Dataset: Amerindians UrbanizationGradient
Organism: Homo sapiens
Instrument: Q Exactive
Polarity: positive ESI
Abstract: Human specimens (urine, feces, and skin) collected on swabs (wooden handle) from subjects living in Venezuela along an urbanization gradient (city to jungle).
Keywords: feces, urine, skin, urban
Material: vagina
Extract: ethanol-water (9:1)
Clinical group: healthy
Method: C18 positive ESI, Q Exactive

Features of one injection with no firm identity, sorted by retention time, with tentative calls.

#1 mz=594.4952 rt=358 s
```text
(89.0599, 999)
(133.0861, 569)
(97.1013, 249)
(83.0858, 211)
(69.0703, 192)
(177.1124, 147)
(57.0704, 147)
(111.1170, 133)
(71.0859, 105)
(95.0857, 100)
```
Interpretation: Tentatively CCCCCCCCC=CCCCCCCCCOCCOCCOCCOCCOCCOCCOCCO or a related isomer (C32H64O8, [M+NH4]+). Likely class: Organooxygen compounds.
Annotated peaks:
  57.0704 C4H9+
  69.0703 C5H9+
  71.0859 C5H11+
  83.0858 C6H11+
  95.0857 C7H11+
  97.1013 C7H13+
  111.1170 C8H15+
Possible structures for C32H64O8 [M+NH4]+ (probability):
  CCCCCCCCC=CCCCCCCCCOCCOCCOCCOCCOCCOCCOCCO, p=0.60
  none of these, p=0.40

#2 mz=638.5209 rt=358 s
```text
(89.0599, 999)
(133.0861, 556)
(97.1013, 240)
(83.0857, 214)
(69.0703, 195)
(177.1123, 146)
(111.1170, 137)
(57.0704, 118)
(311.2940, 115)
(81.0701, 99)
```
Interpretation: Tentatively CCCCCCCCC=CCCCCCCCCOCCOCCOCCOCCOCCOCCOCCOCCO or a related isomer (C34H68O9, [M+NH4]+). Likely class: Organooxygen compounds.
Annotated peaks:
  57.0704 C4H9+
  69.0703 C5H9+
  81.0701 C6H9+
  83.0857 C6H11+
  97.1013 C7H13+
  111.1170 C8H15+
  311.2940 C20H39O2+
Possible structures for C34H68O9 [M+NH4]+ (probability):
  CCCCCCCCC=CCCCCCCCCOCCOCCOCCOCCOCCOCCOCCOCCO, p=0.53
  CCCCCCCCC=CCCCCCCCCC(O)COCCOCCOCCOCCOCCOCCOCCO, p=0.06
  none of these, p=0.41

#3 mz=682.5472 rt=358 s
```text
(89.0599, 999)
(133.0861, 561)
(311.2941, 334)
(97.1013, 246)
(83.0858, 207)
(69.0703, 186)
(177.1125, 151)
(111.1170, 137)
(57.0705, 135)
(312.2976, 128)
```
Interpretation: Tentatively CCCCCCCCC=CCCCCCCCCOCCOCCOCCOCCOCCOCCOCCOCCOCCO or a related isomer (C36H72O10, [M+NH4]+). Likely class: Organooxygen compounds.
Annotated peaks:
  57.0705 C4H9+
  69.0703 C5H9+
  83.0858 C6H11+
  97.1013 C7H13+
  111.1170 C8H15+
  311.2941 C20H39O2+
Possible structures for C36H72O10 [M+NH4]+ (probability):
  CCCCCCCCC=CCCCCCCCCOCCOCCOCCOCCOCCOCCOCCOCCOCCO, p=0.57
  none of these, p=0.43

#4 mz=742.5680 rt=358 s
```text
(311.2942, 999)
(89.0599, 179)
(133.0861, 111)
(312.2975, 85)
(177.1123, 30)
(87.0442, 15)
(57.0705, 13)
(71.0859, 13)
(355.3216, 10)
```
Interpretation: Tentatively CCCCCCCCCCCCCCCCCC(=O)OCCOCCOCCOCCOCCOCCOCCOCCOCCOCCO or a related isomer (C38H76O12, [M+NH4]+). Likely class: Fatty Acyls.
Annotated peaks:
  89.0599 C4H9O2+
  133.0861 C6H13O3+
  311.2942 C20H39O2+
Possible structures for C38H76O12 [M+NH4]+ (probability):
  CCCCCCCCCCCCCCCCCC(=O)OCCOCCOCCOCCOCCOCCOCCOCCOCCOCCO, p=0.69
  none of these, p=0.31

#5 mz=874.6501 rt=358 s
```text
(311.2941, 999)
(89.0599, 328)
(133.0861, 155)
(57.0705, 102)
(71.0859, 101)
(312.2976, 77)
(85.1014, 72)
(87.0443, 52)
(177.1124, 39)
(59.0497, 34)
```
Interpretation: Likely formula C44H88O15 ([M+NH4]+, ion C44H92NO15+).
Annotated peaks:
  57.0705 C4H9+
  71.0859 C5H11+
  85.1014 C6H13+
  87.0443 C4H7O2+
  89.0599 C4H9O2+
  133.0861 C6H13O3+
  311.2941 C20H39O2+
Possible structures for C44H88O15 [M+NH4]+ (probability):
  CCCCCCCCCCCCCCCCCC(=O)OCCOCCOCCOCCOCCOCCOCCOCCOCCOCCOCCOCCOCCO (in silico), p=0.22
  none of these, p=0.78

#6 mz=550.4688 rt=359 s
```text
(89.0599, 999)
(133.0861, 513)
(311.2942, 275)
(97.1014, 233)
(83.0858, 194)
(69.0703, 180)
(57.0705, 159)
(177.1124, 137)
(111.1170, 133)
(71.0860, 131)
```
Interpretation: Tentatively CCCCCCCCC=CCCCCCCCCOCCOCCOCCOCCOCCOCCO or a related isomer (C30H60O7, [M+NH4]+). Likely class: Organooxygen compounds.
Annotated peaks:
  57.0705 C4H9+
  69.0703 C5H9+
  71.0860 C5H11+
  83.0858 C6H11+
  97.1014 C7H13+
  111.1170 C8H15+
Possible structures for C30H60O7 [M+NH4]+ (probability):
  CCCCCCCCC=CCCCCCCCCOCCOCCOCCOCCOCCOCCO, p=0.62
  none of these, p=0.38

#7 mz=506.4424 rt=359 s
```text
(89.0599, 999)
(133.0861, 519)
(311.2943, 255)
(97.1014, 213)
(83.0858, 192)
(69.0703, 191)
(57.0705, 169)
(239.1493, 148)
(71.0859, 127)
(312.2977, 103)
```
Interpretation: Ranked ion formulas (unconfirmed): C28H60NO6+ (86% of fragment height). The first would be C28H56O6 as [M+NH4]+. Under C28H60NO6+: peaks explained: 239.1493 C10H23O6+, 97.1014 C7H13+, 83.0858 C6H11+, 71.0859 C5H11+, 69.0703 C5H9+, 57.0705 C4H9+. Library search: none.

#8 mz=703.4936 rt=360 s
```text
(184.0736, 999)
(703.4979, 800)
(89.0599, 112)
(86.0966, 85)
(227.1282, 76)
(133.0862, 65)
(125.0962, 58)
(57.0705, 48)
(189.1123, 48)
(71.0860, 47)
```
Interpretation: Low-mass fragments fit 133.0862 C6H13O3+, 125.0962 C8H13O+, 89.0599 C4H9O2+, 86.0966 C5H12N+. No formula scored well. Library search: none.

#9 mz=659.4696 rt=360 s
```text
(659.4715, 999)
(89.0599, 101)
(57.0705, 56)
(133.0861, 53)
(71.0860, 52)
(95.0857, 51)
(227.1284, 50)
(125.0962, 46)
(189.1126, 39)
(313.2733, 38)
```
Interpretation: Low-mass fragments fit 133.0861 C6H13O3+, 125.0962 C8H13O+, 95.0857 C7H11+, 89.0599 C4H9O2+, 71.0860 C5H11+, 57.0705 C4H9+. Ranked ion formulas (unconfirmed): C36H67O10+ (100% of fragment height). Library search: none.

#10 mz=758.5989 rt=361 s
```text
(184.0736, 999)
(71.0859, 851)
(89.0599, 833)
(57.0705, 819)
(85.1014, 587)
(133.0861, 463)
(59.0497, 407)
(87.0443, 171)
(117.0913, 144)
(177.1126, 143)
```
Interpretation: Low-mass fragments fit 133.0861 C6H13O3+, 117.0913 C6H13O2+, 89.0599 C4H9O2+, 87.0443 C4H7O2+, 85.1014 C6H13+, 71.0859 C5H11+, 59.0497 C3H7O+, 57.0705 C4H9+. No formula scored well. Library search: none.

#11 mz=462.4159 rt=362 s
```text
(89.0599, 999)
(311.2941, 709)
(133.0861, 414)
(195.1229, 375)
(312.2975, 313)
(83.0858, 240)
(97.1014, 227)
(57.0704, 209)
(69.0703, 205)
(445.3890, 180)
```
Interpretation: Tentatively 2-[2-[2-(2-octadec-9-enoxyethoxy)ethoxy]ethoxy]ethanol, CCCCCCCCC=CCCCCCCCCOCCOCCOCCOCCO or a related isomer (C26H52O5, [M+NH4]+). Likely class: Organooxygen compounds.
Annotated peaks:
  57.0704 C4H9+
  69.0703 C5H9+
  83.0858 C6H11+
  97.1014 C7H13+
  195.1229 C8H19O5+
  445.3890 C26H53O5+ loss of NH3
Possible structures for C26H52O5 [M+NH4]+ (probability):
  2-[2-[2-(2-octadec-9-enoxyethoxy)ethoxy]ethoxy]ethanol, CCCCCCCCC=CCCCCCCCCOCCOCCOCCOCCO, p=0.66
  none of these, p=0.34

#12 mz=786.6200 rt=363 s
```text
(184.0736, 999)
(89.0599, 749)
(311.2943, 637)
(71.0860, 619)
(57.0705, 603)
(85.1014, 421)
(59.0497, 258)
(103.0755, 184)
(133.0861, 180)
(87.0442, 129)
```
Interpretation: Low-mass fragments fit 133.0861 C6H13O3+, 103.0755 C5H11O2+, 89.0599 C4H9O2+, 87.0442 C4H7O2+, 85.1014 C6H13+, 71.0860 C5H11+, 59.0497 C3H7O+, 57.0705 C4H9+. No formula scored well. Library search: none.

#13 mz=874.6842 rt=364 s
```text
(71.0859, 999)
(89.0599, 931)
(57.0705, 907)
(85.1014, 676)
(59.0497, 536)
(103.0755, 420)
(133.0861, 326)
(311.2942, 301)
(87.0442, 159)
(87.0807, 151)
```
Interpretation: Low-mass fragments fit 133.0861 C6H13O3+, 103.0755 C5H11O2+, 89.0599 C4H9O2+, 87.0807 C5H11O+, 87.0442 C4H7O2+, 85.1014 C6H13+, 71.0859 C5H11+, 59.0497 C3H7O+, 57.0705 C4H9+. No formula scored well. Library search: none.

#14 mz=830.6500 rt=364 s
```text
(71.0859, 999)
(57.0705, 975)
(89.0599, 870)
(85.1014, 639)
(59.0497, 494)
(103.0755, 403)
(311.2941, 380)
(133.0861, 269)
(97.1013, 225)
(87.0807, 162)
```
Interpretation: Low-mass fragments fit 133.0861 C6H13O3+, 103.0755 C5H11O2+, 97.1013 C7H13+, 89.0599 C4H9O2+, 87.0807 C5H11O+, 85.1014 C6H13+, 71.0859 C5H11+, 59.0497 C3H7O+, 57.0705 C4H9+. No formula scored well. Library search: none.

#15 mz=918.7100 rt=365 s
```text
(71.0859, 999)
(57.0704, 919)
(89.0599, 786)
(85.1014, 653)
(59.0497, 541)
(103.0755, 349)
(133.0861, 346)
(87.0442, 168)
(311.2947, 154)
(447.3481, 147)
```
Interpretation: Low-mass fragments fit 133.0861 C6H13O3+, 103.0755 C5H11O2+, 89.0599 C4H9O2+, 87.0442 C4H7O2+, 85.1014 C6H13+, 71.0859 C5H11+, 59.0497 C3H7O+, 57.0704 C4H9+. No formula scored well. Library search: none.

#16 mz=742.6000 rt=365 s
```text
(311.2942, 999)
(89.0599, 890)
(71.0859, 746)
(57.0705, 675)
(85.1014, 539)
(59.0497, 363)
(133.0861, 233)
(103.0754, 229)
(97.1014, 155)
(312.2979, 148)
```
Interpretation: Tentatively CCCCCCCCCCCCCOCC(C)OCC(C)OCC(C)OCC(C)OCC(C)OCC(C)OCCOCCOCCOCCO or a related isomer (C39H80O11, [M+NH4]+).
Annotated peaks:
  57.0705 C4H9+
  59.0497 C3H7O+
  71.0859 C5H11+
  85.1014 C6H13+
  97.1014 C7H13+
  103.0754 C5H11O2+
  311.2942 C20H39O2+
Possible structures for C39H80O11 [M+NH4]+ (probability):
  CCCCCCCCCCCCCOCC(C)OCC(C)OCC(C)OCC(C)OCC(C)OCC(C)OCCOCCOCCOCCO, p=0.10
  CCCCCCCCCCCCCCCOCC(C)OCC(C)OCC(C)OCC(C)OCCOCCOCCOCCOCCOCCO, p=0.04
  CCCCCCCCCCCCCCOCC(C)OCC(C)OCC(C)OCC(C)OCC(C)OCCOCCOCCOCCOCCO, p=0.04
  none of these, p=0.82

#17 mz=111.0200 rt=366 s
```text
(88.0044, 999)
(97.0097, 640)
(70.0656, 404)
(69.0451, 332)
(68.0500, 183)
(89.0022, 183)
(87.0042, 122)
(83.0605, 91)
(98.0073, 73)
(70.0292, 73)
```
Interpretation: No formula scored well. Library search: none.

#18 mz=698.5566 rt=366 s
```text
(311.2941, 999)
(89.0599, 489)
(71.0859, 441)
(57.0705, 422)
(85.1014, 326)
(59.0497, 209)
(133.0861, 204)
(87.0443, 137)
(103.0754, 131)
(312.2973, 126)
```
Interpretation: Ranked ion formulas (unconfirmed): C40H76NO8+ (93% of fragment height). The first would be C40H75NO8 as [M+H]+. Under C40H76NO8+: peaks explained: 311.2941 C20H39O2+, 103.0754 C5H11O2+, 87.0443 C4H7O2+, 85.1014 C6H13+, 71.0859 C5H11+, 59.0497 C3H7O+, 57.0705 C4H9+. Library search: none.

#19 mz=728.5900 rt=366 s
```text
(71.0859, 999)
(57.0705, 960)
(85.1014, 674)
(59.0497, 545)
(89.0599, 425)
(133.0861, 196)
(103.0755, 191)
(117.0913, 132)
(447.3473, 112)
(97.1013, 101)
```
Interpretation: Tentatively CCCCCCCCCCCCCOCC(C)OCC(C)OCC(C)OCC(C)OCC(C)OCCOCCOCCOCCOCCO or a related isomer (C38H78O11, [M+NH4]+). Likely class: Organooxygen compounds.
Annotated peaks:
  57.0705 C4H9+
  59.0497 C3H7O+
  71.0859 C5H11+
  85.1014 C6H13+
  97.1013 C7H13+
  103.0755 C5H11O2+
  117.0913 C6H13O2+
Possible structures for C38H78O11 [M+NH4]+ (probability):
  CCCCCCCCCCCCCOCC(C)OCC(C)OCC(C)OCC(C)OCC(C)OCCOCCOCCOCCOCCO, p=0.24
  CCCCCCCCCCCCOCC(C)OCC(C)OCC(C)OCC(C)OCC(C)OCC(C)OCCOCCOCCOCCO, p=0.09
  CCCCCCCCCCCCCCOCC(C)OCC(C)OCC(C)OCC(C)OCCOCCOCCOCCOCCOCCO, p=0.04
  none of these, p=0.63

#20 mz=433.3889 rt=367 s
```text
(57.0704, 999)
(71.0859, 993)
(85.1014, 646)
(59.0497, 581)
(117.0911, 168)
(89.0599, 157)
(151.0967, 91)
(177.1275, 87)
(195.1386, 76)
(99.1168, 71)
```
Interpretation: Likely formula C25H52O5 ([M+H]+, ion C25H53O5+). Likely class: Organooxygen compounds.
Annotated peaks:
  57.0704 C4H9+
  59.0497 C3H7O+
  71.0859 C5H11+
  85.1014 C6H13+
  99.1168 C7H15+
  117.0911 C6H13O2+
  151.0967 C6H15O4+
  177.1275 C12H17O+
  195.1386 C12H19O2+
Possible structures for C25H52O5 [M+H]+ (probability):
  CCCCCCCCCCCCCOCC(C)OCC(C)OCC(C)OCC(C)O (in silico), p=0.16
  none of these, p=0.84

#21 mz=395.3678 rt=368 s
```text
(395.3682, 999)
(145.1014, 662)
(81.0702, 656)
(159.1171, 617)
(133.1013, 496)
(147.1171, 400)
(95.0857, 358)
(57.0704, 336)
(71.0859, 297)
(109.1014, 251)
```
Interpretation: Likely formula C29H50O2 ([M+H-2H2O]+, ion C29H47+). Likely class: Steroids and steroid derivatives.
Annotated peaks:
  57.0704 C4H9+
  71.0859 C5H11+
  81.0702 C6H9+
  95.0857 C7H11+
  109.1014 C8H13+
  133.1013 C10H13+
  145.1014 C11H13+
  147.1171 C11H15+
  159.1171 C12H15+
  395.3682 precursor

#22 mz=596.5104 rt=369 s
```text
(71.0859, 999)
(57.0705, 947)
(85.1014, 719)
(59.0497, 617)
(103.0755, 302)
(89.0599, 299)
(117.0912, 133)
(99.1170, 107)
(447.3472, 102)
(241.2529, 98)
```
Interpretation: Tentatively CCCCCCCCCCCCCOCC(C)OCC(C)OCC(C)OCC(C)OCC(C)OCCOCCO or a related isomer (C32H66O8, [M+NH4]+). Likely class: Organooxygen compounds.
Annotated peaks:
  57.0705 C4H9+
  59.0497 C3H7O+
  71.0859 C5H11+
  85.1014 C6H13+
  99.1170 C7H15+
  103.0755 C5H11O2+
  117.0912 C6H13O2+
  241.2529 C16H33O+
Possible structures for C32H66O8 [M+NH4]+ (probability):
  CCCCCCCCCCCCCOCC(C)OCC(C)OCC(C)OCC(C)OCC(C)OCCOCCO, p=0.25
  CCCCCCCCCCCCCCOCC(C)OCC(C)OCC(C)OCC(C)OCCOCCOCCO, p=0.03
  none of these, p=0.72

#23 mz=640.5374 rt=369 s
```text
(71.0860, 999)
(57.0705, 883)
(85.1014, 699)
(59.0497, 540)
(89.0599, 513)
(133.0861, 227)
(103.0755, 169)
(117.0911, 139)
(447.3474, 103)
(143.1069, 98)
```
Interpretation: Tentatively CCCCCCCCCCCCOCC(C)OCC(C)OCC(C)OCC(C)OCC(C)OCC(C)OCCOCCO or a related isomer (C34H70O9, [M+NH4]+). Likely class: Organooxygen compounds.
Annotated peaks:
  57.0705 C4H9+
  59.0497 C3H7O+
  71.0860 C5H11+
  85.1014 C6H13+
  103.0755 C5H11O2+
  117.0911 C6H13O2+
  143.1069 C8H15O2+
Possible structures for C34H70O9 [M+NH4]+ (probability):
  CCCCCCCCCCCCOCC(C)OCC(C)OCC(C)OCC(C)OCC(C)OCC(C)OCCOCCO, p=0.14
  CCCCCCCCCCOCC(C)OCC(C)OCC(C)OCC(C)OCC(C)OCC(C)OCC(C)OCC(C)O (in silico), p=0.05
  CCCCCCCCCCCCCOCC(C)OCC(C)OCC(C)OCC(C)OCC(C)OCCOCCOCCO, p=0.04
  none of these, p=0.77

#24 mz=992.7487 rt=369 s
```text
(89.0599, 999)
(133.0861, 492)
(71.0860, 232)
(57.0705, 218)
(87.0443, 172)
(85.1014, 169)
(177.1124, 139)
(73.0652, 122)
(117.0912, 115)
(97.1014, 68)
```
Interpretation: Tentatively CCCCCCCCCCCCCCCCCCOCCOCCOCCOCCOCCOCCOCCOCCOCCOCCOCCOCCOCCOCCOCCOCCO or a related isomer (C50H102O17, [M+NH4]+).
Annotated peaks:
  57.0705 C4H9+
  71.0860 C5H11+
  73.0652 C4H9O+
  85.1014 C6H13+
  87.0443 C4H7O2+
  89.0599 C4H9O2+
  97.1014 C7H13+
  117.0912 C6H13O2+
  133.0861 C6H13O3+
  177.1124 C8H17O4+
Possible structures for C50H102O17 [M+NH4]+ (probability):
  CCCCCCCCCCCCCCCCCCOCCOCCOCCOCCOCCOCCOCCOCCOCCOCCOCCOCCOCCOCCOCCOCCO, p=0.51
  CC(C)CCCCCCCCCCCCCCCOCCOCCOCCOCCOCCOCCOCCOCCOCCOCCOCCOCCOCCOCCOCCOCCO, p=0.04
  none of these, p=0.45

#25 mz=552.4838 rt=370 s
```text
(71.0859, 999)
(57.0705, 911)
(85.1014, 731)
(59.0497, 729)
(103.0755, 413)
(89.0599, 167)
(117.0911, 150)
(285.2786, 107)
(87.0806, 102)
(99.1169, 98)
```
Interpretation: Likely formula C30H62O7 ([M+NH4]+, ion C30H66NO7+). Likely class: Organooxygen compounds.
Annotated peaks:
  57.0705 C4H9+
  59.0497 C3H7O+
  71.0859 C5H11+
  85.1014 C6H13+
  87.0806 C5H11O+
  99.1169 C7H15+
  103.0755 C5H11O2+
  117.0911 C6H13O2+
  285.2786 C18H37O2+
Possible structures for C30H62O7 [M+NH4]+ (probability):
  CCCCCCCCCCCCOCC(C)OCC(C)OCC(C)OCC(C)OCC(C)OCC(C)O, p=0.38
  CCCCCCCCCCCCCCCOCC(C)OCC(C)OCC(C)OCCOCCOCCO, p=0.05
  none of these, p=0.57

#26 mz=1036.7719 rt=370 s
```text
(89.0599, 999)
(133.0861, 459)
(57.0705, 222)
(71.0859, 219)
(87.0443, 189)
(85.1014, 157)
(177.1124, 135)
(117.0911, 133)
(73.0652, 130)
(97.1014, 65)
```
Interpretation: Likely formula C52H106O18 ([M+NH4]+, ion C52H110NO18+).
Annotated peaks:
  57.0705 C4H9+
  71.0859 C5H11+
  73.0652 C4H9O+
  85.1014 C6H13+
  87.0443 C4H7O2+
  89.0599 C4H9O2+
  97.1014 C7H13+
  117.0911 C6H13O2+
  133.0861 C6H13O3+
  177.1124 C8H17O4+
Possible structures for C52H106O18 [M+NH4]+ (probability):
  CCCCCCCCCCCCCCCCCCOCCOCCOCCOCCOCCOCCOCCOCCOCCOCCOCCOCCOCCOCCOCCOCCOCCO, p=0.48
  none of these, p=0.52

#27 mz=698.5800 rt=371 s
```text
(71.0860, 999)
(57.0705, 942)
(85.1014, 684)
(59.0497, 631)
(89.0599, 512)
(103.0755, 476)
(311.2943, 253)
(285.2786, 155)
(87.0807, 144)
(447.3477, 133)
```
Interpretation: Best ion formula, uncertain: C37H80NO10+.
Annotated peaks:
  57.0705 C4H9+
  59.0497 C3H7O+
  71.0860 C5H11+
  85.1014 C6H13+
  87.0807 C5H11O+
  103.0755 C5H11O2+
  285.2786 C18H37O2+
  311.2943 C20H39O2+
Possible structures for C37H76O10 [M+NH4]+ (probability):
  CCCCCCCCCCCCCOCC(C)OCC(C)OCC(C)OCC(C)OCC(C)OCC(C)OCCOCCOCCO, p=0.20
  CCCCCCCCCCCCCCCOCC(C)OCC(C)OCC(C)OCC(C)OCCOCCOCCOCCOCCO, p=0.05
  CCCCCCCCCCCCCCOCC(C)OCC(C)OCC(C)OCC(C)OCC(C)OCCOCCOCCOCCO, p=0.04
  none of these, p=0.71

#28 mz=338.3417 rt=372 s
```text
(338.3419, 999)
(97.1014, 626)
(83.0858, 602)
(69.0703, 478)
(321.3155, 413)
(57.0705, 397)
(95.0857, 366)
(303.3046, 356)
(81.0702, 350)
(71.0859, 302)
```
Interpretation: Likely formula C22H43NO ([M+H]+, ion C22H44NO+).
Annotated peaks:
  57.0705 C4H9+
  69.0703 C5H9+
  71.0859 C5H11+
  81.0702 C6H9+
  83.0858 C6H11+
  95.0857 C7H11+
  97.1014 C7H13+
  303.3046 C22H39+ loss of H2O + NH3
  321.3155 C22H41O+ loss of NH3
  338.3419 precursor

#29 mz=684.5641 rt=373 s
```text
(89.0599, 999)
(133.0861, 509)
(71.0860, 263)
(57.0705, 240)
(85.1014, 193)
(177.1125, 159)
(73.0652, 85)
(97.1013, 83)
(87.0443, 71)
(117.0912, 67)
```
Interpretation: Tentatively CCCCCCCCCCCCCCCCCCOCCOCCOCCOCCOCCOCCOCCOCCOCCO or a related isomer (C36H74O10, [M+NH4]+). Likely class: Organooxygen compounds.
Annotated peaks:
  57.0705 C4H9+
  71.0860 C5H11+
  73.0652 C4H9O+
  85.1014 C6H13+
  87.0443 C4H7O2+
  97.1013 C7H13+
  117.0912 C6H13O2+
Possible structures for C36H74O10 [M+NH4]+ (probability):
  CCCCCCCCCCCCCCCCCCOCCOCCOCCOCCOCCOCCOCCOCCOCCO, p=0.56
  none of these, p=0.44

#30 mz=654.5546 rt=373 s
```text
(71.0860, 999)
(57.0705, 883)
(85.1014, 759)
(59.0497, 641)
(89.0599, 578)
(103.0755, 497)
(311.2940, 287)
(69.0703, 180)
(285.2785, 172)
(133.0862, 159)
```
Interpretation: Likely formula C35H72O9 ([M+NH4]+, ion C35H76NO9+). A better scan would help confirm this.
Annotated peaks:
  57.0705 C4H9+
  59.0497 C3H7O+
  69.0703 C5H9+
  71.0860 C5H11+
  85.1014 C6H13+
  103.0755 C5H11O2+
  285.2785 C18H37O2+
  311.2940 C20H39O2+
Possible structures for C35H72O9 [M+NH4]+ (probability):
  CCCCCCCCCCCCCCCCCCOCCOCCOCCOCCOCCOCCOCCOCCOC, p=0.27
  none of these, p=0.73

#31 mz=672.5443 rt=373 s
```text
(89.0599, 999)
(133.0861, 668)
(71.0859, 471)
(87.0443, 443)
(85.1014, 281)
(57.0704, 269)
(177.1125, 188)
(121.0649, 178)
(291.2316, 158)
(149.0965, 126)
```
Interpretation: Tentatively CCCCCCCCCCCCCCCCCCc1ccc(OCCOCCOCCOCCOCCOCCOCCO)cc1 or a related isomer (C38H70O8, [M+NH4]+). Likely class: Phenol ethers.
Annotated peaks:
  57.0704 C4H9+
  71.0859 C5H11+
  85.1014 C6H13+
  87.0443 C4H7O2+
  121.0649 C8H9O+
  149.0965 C10H13O+
  291.2316 C19H31O2+
Possible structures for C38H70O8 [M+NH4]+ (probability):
  CCCCCCCCCCCCCCCCCCc1ccc(OCCOCCOCCOCCOCCOCCOCCO)cc1, p=0.26
  CCCCCCCCCOCCOCCOCCOCCOCCOCCOCCOc1ccc(CCCCCCCCC)cc1 (in silico), p=0.05
  none of these, p=0.69

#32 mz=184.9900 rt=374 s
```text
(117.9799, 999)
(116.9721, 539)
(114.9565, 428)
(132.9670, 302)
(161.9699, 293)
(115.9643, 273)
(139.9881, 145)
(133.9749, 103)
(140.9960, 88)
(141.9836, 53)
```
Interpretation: Reads as inorganic or metal-containing ion.

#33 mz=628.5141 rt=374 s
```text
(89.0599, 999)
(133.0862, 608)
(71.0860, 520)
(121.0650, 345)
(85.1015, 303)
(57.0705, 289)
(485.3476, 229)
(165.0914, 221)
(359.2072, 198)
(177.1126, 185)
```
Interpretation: Tentatively CCCCCCCCCCCCCCCCCCc1ccc(OCCOCCOCCOCCOCCOCCO)cc1 or a related isomer (C36H66O7, [M+NH4]+). A better scan would help confirm this.
Annotated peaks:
  57.0705 C4H9+
  71.0860 C5H11+
  85.1015 C6H13+
  121.0650 C8H9O+
  165.0914 C10H13O2+
  359.2072 C18H31O7+
  485.3476 C27H49O7+ loss of C9H21N
Possible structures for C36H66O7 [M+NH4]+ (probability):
  CCCCCCCCCCCCCCCCCCc1ccc(OCCOCCOCCOCCOCCOCCO)cc1, p=0.23
  none of these, p=0.77

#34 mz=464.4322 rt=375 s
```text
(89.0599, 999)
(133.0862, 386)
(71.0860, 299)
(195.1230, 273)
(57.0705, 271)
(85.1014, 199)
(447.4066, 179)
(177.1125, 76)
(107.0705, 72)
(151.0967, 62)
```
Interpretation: Tentatively 2-[2-[2-(2-octadecoxyethoxy)ethoxy]ethoxy]ethanol, CCCCCCCCCCCCCCCCCCOCCOCCOCCOCCO or a related isomer (C26H54O5, [M+NH4]+).
Annotated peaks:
  57.0705 C4H9+
  71.0860 C5H11+
  85.1014 C6H13+
  107.0705 C4H11O3+
  151.0967 C6H15O4+
  195.1230 C8H19O5+
  447.4066 C26H55O5+ loss of NH3
Possible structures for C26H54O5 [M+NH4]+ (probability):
  2-[2-[2-(2-octadecoxyethoxy)ethoxy]ethoxy]ethanol, CCCCCCCCCCCCCCCCCCOCCOCCOCCOCCO, p=0.67
  none of these, p=0.33
